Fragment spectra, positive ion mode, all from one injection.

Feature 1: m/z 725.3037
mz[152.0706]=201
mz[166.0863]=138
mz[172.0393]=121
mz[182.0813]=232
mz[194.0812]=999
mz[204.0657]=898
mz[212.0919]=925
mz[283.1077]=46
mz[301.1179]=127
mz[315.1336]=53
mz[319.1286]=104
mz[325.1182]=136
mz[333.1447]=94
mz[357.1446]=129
Low-mass fragments fit 152.0706 C8H10NO2+. Candidate ion formulas, none certain: C36H45N4O12+, score 0.10. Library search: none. Retention 2.6 min.

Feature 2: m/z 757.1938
mz[135.0441]=53 C8H7O2+
mz[145.0284]=72 C9H5O2+
mz[163.0391]=999 C9H7O3+
mz[271.0607]=56 C15H11O5+
mz[283.0599]=483 C16H11O5+
mz[295.0599]=53 C17H11O5+
mz[307.0828]=42
mz[309.0749]=72 C18H13O5+
mz[313.0703]=847 C17H13O6+
mz[323.0914]=62 C19H15O5+
mz[337.0707]=376 C19H13O6+
mz[349.0710]=55 C20H13O6+
mz[361.0705]=66 C21H13O6+
mz[367.0817]=194 C20H15O7+
mz[379.0816]=148 C21H15O7+
mz[397.0919]=121 C21H17O8+
mz[415.1022]=208 C21H19O9+
mz[433.1133]=214 C21H21O10+
[M+H]+ of C36H36O18; a weak lead is O=C(C=Cc1ccc(O)c(O)c1)OCC1OC(OC2C(c3c(O)cc4oc(-c5ccc(O)cc5)cc(=O)c4c3O)OC(CO)C(O)C2O)C(O)C(O)C1O or something close to it. Confidence 0.53. Retention 2.6 min.
Ranked candidates for C36H36O18 [M+H]+: O=C(C=Cc1ccc(O)c(O)c1)OCC1OC(OC2C(c3c(O)cc4oc(-c5ccc(O)cc5)cc(=O)c4c3O)OC(CO)C(O)C2O)C(O)C(O)C1O (23%); Isovitexin 7-O-(6'''-caffeoyl)-glucopyranoside, O=C(C=Cc1ccc(O)c(O)c1)OCC1OC(Oc2cc3oc(-c4ccc(O)cc4)cc(=O)c3c(O)c2C2OC(CO)C(O)C(O)C2O)C(O)C(O)C1O (8%); none of these (69%)

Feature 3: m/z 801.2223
mz[119.0493]=65 C8H7O+
mz[145.0285]=60 C9H5O2+
mz[147.0443]=96 C9H7O2+
mz[175.0392]=341 C10H7O3+
mz[177.0548]=288 C10H9O3+
mz[207.0653]=999 C11H11O4+
mz[283.0599]=206 C16H11O5+
mz[313.0706]=437 C17H13O6+
mz[337.0709]=154 C19H13O6+
mz[343.0808]=103 C18H15O7+
mz[351.1078]=76 C17H19O8+
mz[367.0811]=118 C20H15O7+
mz[379.0827]=57 C21H15O7+
mz[397.0927]=56 C21H17O8+
mz[415.1027]=78 C21H19O9+
mz[433.1111]=70
[M+H]+ of C38H40O19; a weak lead is 6'''-O-Sinapoylsaponarin, COc1cc(C=CC(=O)OCC2OC(Oc3cc4oc(-c5ccc(O)cc5)cc(=O)c4c(O)c3C3OC(CO)C(O)C(O)C3O)C(O)C(O)C2O)cc(OC)c1O or something close to it. Class: Flavonoids. Confidence 0.52. Retention 2.6 min.
Ranked candidates for C38H40O19 [M+H]+: 6'''-O-Sinapoylsaponarin, COc1cc(C=CC(=O)OCC2OC(Oc3cc4oc(-c5ccc(O)cc5)cc(=O)c4c(O)c3C3OC(CO)C(O)C(O)C3O)C(O)C(O)C2O)cc(OC)c1O (15%); 2''-O-(6-sinapoylglucosyl)isovitexin, COc1cc(C=CC(=O)OCC2OC(OC3C(c4c(O)cc5oc(-c6ccc(O)cc6)cc(=O)c5c4O)OC(CO)C(O)C3O)C(O)C(O)C2O)cc(OC)c1O (9%); none of these (76%)

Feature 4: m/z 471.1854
mz[81.0332]=66 C5H5O+
mz[85.0285]=84 C4H5O2+
mz[87.0440]=60 C4H7O2+
mz[97.0288]=85 C5H5O2+
mz[109.0640]=52 C7H9O+
mz[116.1328]=56
mz[121.0648]=134 C8H9O+
mz[137.0961]=536 C9H13O+
mz[163.1118]=84 C11H15O+
mz[177.0551]=64 C10H9O3+
mz[179.0472]=58
mz[187.1107]=65
mz[205.1225]=74 C13H17O2+
mz[207.0656]=402 C11H11O4+
mz[223.1336]=999 C13H19O3+
mz[337.1151]=65
mz[427.1965]=114 C21H31O9+ (CO2 lost)
Tentative composition C22H31O11+. Confidence 0.78. Retention 2.6 min.

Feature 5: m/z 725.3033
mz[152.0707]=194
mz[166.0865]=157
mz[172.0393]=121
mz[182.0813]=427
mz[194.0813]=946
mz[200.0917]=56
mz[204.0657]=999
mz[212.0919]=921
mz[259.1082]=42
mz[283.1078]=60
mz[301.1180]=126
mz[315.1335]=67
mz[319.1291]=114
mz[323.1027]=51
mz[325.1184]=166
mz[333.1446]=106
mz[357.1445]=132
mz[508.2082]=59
Low-mass fragments fit 152.0707 C8H10NO2+. Candidate ion formulas, none certain: C36H45N4O12+, score 0.10. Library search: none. Retention 2.7 min.

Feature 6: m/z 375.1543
mz[79.9036]=55
mz[138.0909]=90 C8H12NO+
mz[147.8745]=52
mz[148.0394]=479 C8H6NO2+
mz[166.0501]=184 C8H8NO3+
mz[166.0867]=249 C9H12NO2+
mz[172.0394]=58 C10H6NO2+
mz[204.0659]=498 C11H10NO3+
mz[252.1397]=50
mz[255.1122]=230 C15H15N2O2+
mz[273.1231]=212 C15H17N2O3+
mz[283.1076]=497 C16H15N2O3+ (C3H8O3 lost)
mz[301.1181]=999 C16H17N2O4+ (C3H6O2 lost)
mz[319.1290]=103 C16H19N2O5+ (C3H4O lost)
mz[343.1302]=80 C18H19N2O5+ (CH4O lost)
mz[343.2303]=53
C19H23N2O6+; most likely C19H22N2O6 as [M+H]+. No structure assigned. Confidence 0.86. Retention 2.7 min.

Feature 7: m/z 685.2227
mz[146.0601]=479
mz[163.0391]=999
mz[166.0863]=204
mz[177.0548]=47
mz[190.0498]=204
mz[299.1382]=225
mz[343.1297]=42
Candidate ion formulas, none certain: C31H38N2NaO14+, score 0.38. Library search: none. Retention 2.7 min.

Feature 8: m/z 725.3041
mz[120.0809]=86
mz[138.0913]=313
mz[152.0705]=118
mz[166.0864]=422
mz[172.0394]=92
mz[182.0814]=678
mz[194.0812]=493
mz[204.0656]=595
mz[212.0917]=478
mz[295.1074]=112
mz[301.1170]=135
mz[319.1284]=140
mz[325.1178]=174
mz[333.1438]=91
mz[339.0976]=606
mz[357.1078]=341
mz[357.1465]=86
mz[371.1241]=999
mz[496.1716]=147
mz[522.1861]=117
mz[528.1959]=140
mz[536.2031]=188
Low-mass fragments fit 152.0705 C8H10NO2+, 138.0913 C8H12NO+, 120.0809 C8H10N+. Candidate ion formulas, none certain: C36H45N4O12+, score 0.09. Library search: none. Retention 2.8 min.

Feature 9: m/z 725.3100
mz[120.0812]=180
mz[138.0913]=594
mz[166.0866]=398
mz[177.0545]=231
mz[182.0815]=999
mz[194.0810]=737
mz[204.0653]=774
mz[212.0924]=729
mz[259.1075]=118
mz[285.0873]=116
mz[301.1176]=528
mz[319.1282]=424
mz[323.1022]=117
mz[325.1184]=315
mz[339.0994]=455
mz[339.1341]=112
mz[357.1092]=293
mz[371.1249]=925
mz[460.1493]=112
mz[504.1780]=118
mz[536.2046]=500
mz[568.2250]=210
Low-mass fragments fit 166.0866 C9H12NO2+, 138.0913 C8H12NO+, 120.0812 C8H10N+. Possible markers: 120.0812 (phenylalanine immonium). Candidate ion formulas, none certain: C29H49N4O17+, score 0.33. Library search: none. Retention 2.8 min.

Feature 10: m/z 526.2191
mz[108.0813]=49 C7H10N+
mz[120.0807]=51 C8H10N+
mz[124.0761]=139 C7H10NO+
mz[136.0756]=51 C8H10NO+
mz[138.0918]=205 C8H12NO+
mz[163.0386]=185 C9H7O3+
mz[166.0865]=369 C9H12NO2+
mz[172.0388]=46 C10H6NO2+
mz[177.0549]=133 C10H9O3+
mz[190.0504]=242 C10H8NO3+
mz[204.0656]=297 C11H10NO3+
mz[207.0652]=121 C11H11O4+
mz[297.1241]=208 C17H17N2O3+
mz[323.1005]=99
mz[325.1184]=999 C18H17N2O4+
mz[329.1134]=224 C17H17N2O5+
mz[329.1474]=45
mz[341.1129]=115 C18H17N2O5+
mz[343.1271]=198 C15H21NO8+•
mz[452.1813]=47 C24H26N3O6+ (C3H6O2 lost)
mz[476.1822]=93 C26H26N3O6+ (CH6O2 lost)
mz[494.1914]=377 C26H28N3O7+ (CH4O lost)
C27H32N3O8+; most likely C27H31N3O8 as [M+H]+. No structure assigned. Class: Tetrapyrroles and derivatives. Confidence 0.83. Retention 2.8 min.

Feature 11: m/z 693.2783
mz[204.0657]=191 C11H10NO3+
mz[259.1077]=410 C14H15N2O3+
mz[273.1232]=58 C15H17N2O3+
mz[301.1180]=903 C16H17N2O4+
mz[319.1289]=999 C16H19N2O5+
mz[325.1184]=55 C18H17N2O4+
mz[337.1395]=131 C16H21N2O6+
mz[371.1239]=80 C19H19N2O6+
C35H41N4O11+; most likely C35H40N4O11 as [M+H]+. No structure assigned. Confidence 0.71. Retention 2.8 min.

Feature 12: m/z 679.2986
mz[138.0910]=94 C8H12NO+
mz[150.0910]=86 C9H12NO+
mz[166.0863]=184 C9H12NO2+
mz[177.0550]=75 C10H9O3+
mz[182.0815]=84 C9H12NO3+
mz[204.0656]=999 C11H10NO3+
mz[279.1129]=49 C17H15N2O2+
mz[293.1282]=47 C18H17N2O2+
mz[297.1231]=92 C17H17N2O3+
mz[309.1230]=70 C18H17N2O3+
mz[325.1194]=83 C18H17N2O4+
mz[337.1179]=346 C19H17N2O4+
mz[355.1292]=142 C19H19N2O5+
mz[357.1464]=123 C22H19N3O2+•
mz[369.1442]=127 C20H21N2O5+
mz[373.1387]=115 C19H21N2O6+
mz[462.2010]=45 C26H28N3O5+
mz[490.2032]=100 C32H28NO4+
mz[521.2115]=66 C25H33N2O10+
mz[522.2220]=704 C28H32N3O7+
mz[524.2288]=62
mz[611.2524]=49 C34H35N4O7+ (CH8O3 lost)
C35H43N4O10+; most likely C35H42N4O10 as [M+H]+. No structure assigned. Class: Tetrapyrroles and derivatives. Confidence 0.89. Retention 2.8 min.
Ranked candidates for C35H42N4O10 [M+H]+: Hv-NCC-1, COC(=O)C1C(=O)c2c([nH]c(Cc3[nH]c(C=O)c(C)c3CCO)c2C)C1c1[nH]c(CC2NC(=O)C(C(O)CO)=C2C)c(C)c1CCC(=O)O (48%); none of these (52%)

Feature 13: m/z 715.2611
mz[177.0545]=105 C10H9O3+
mz[179.0553]=711 C6H11O6+
mz[263.0799]=75 C14H12N2NaO2+
mz[287.8319]=49
mz[327.0941]=91
mz[339.3461]=48
mz[341.1110]=629 C16H18N2NaO5+
mz[358.1141]=272 C15H20NO9+
mz[359.1221]=714 C16H20N2NaO6+
mz[361.0801]=496 C18H14N2NaO5+
mz[379.1272]=87 C19H20N2NaO5+
mz[380.1344]=701 C18H22NO8+
mz[393.1055]=86
mz[483.1754]=58
mz[553.2269]=999 C26H34N4NaO8+
mz[639.2448]=111
mz[683.2186]=204
Tentative composition C35H40N4NaO11+. Another ion of the same compound would help confirm this. Confidence 0.69. Retention 2.8 min.

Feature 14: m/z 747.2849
mz[179.0550]=110
mz[228.0620]=71 C8H10N3O5+
mz[234.0739]=638 C10H13NNaO4+
mz[317.0882]=70 C14H13N4O5+
mz[361.0795]=999
mz[393.1076]=102 C21H17N2O6+
mz[587.4561]=62
mz[590.1838]=270
mz[623.3533]=64
mz[683.2269]=83
mz[706.5331]=74
mz[715.2604]=88 C35H40N4NaO11+ (CH4O lost)
mz[747.2883]=538 C36H44N4NaO12+ (precursor)
Tentative composition C36H44N4NaO12+. Another ion of the same compound would help confirm this. Confidence 0.79. Retention 2.9 min.

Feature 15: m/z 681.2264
mz[136.0759]=87 C8H10NO+
mz[138.0913]=73 C8H12NO+
mz[145.0283]=239 C9H5O2+
mz[146.0602]=259 C9H8NO+
mz[163.0390]=999 C9H7O3+
mz[166.0863]=174 C9H12NO2+
mz[172.0395]=122 C10H6NO2+
mz[177.0547]=465 C10H9O3+
mz[190.0500]=128 C10H8NO3+
mz[204.0657]=769 C11H10NO3+
mz[215.1070]=63 C14H15O2+
mz[259.1073]=250 C14H15N2O3+
mz[299.1386]=78 C17H19N2O3+
mz[301.1178]=501 C16H17N2O4+
mz[319.1289]=505 C16H19N2O5+
mz[325.1185]=139 C18H17N2O4+
mz[357.1450]=224 C19H21N2O5+
Tentative composition C34H37N2O13+. Confidence 0.51. Retention 2.9 min.

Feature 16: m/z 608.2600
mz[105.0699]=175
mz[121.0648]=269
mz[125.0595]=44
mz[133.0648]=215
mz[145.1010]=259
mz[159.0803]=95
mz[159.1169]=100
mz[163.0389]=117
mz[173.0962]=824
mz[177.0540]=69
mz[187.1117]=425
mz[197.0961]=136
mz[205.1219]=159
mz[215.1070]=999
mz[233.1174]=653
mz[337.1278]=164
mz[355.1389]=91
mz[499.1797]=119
Low-mass fragments fit 159.1169 C12H15+, 145.1010 C11H13+, 121.0648 C8H9O+, 105.0699 C8H9+. No confident formula. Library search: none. Retention 3.0 min.

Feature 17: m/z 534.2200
mz[85.0285]=194 C4H5O2+
mz[97.0285]=163 C5H5O2+
mz[105.0700]=151 C8H9+
mz[121.0284]=72 C7H5O2+
mz[121.0646]=157 C8H9O+
mz[127.0389]=178 C6H7O3+
mz[133.0495]=63 C5H9O4+
mz[133.0649]=148 C9H9O+
mz[139.0391]=363 C7H7O3+
mz[145.0286]=143 C9H5O2+
mz[145.1012]=257 C11H13+
mz[159.1172]=138 C12H15+
mz[163.0391]=999 C9H7O3+
mz[164.0421]=391
mz[173.0963]=419 C12H13O+
mz[177.0549]=202 C10H9O3+
mz[178.0579]=178
mz[187.1120]=264 C13H15O+
mz[205.1223]=207 C13H17O2+
mz[215.1073]=546 C14H15O2+
mz[233.1176]=221 C14H17O3+
mz[233.1537]=71 C15H21O2+
C23H36NO13+; most likely C23H32O13 as [M+NH4]+. No structure assigned. Confidence 0.77. Retention 3.0 min.

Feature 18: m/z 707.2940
mz[172.0391]=41 C10H6NO2+
mz[204.0658]=181 C11H10NO3+
mz[259.1077]=430 C14H15N2O3+
mz[273.1242]=55 C15H17N2O3+
mz[301.1180]=999 C16H17N2O4+
mz[325.1196]=57 C18H17N2O4+
mz[333.1444]=940 C17H21N2O5+
mz[351.1560]=108 C17H23N2O6+
mz[550.2179]=63 C29H32N3O8+
mz[689.2845]=41 C36H41N4O10+ (H2O lost)
Tentative composition C36H43N4O11+. A better scan would help confirm this. Confidence 0.75. Retention 3.0 min.

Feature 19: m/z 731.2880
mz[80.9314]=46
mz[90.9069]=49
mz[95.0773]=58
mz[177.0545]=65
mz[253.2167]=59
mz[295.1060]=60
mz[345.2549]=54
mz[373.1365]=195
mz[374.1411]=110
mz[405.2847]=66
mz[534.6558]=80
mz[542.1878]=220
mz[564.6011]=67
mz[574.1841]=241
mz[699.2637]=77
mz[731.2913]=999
Candidate ion formulas, none certain: C32H47N2O17+, score 0.08. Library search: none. Retention 3.1 min.

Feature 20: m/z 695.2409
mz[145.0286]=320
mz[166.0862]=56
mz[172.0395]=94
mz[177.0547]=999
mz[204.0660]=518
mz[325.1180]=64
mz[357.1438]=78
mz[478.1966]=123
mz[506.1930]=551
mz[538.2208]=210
Candidate ion formulas, none certain: C30H39N4O15+, score 0.11. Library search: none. Retention 3.2 min.

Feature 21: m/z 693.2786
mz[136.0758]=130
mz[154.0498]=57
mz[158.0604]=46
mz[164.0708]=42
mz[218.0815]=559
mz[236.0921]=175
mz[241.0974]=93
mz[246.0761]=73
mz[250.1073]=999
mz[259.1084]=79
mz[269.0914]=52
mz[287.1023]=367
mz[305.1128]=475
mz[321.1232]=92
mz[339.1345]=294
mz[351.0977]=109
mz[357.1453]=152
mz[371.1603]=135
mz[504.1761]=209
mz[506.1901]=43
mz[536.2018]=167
Low-mass fragments fit 154.0498 C7H8NO3+, 136.0758 C8H10NO+. No confident formula. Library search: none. Retention 3.2 min.

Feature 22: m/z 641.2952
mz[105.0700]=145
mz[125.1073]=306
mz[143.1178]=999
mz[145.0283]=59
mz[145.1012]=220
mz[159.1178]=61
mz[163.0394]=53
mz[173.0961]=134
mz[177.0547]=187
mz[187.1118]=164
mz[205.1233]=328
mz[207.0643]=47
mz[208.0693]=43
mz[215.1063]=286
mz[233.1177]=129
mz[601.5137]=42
Low-mass fragments fit 145.1012 C11H13+, 143.1178 C7H15N2O+, 125.1073 C7H13N2+, 105.0700 C8H9+. No confident formula. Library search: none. Retention 3.2 min.

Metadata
Sample origin: Cucumis melo
MS platform: Q Exactive
Material: leaf 4
Treatment: Pseudomonas 1606
Dataset: bacterized plants
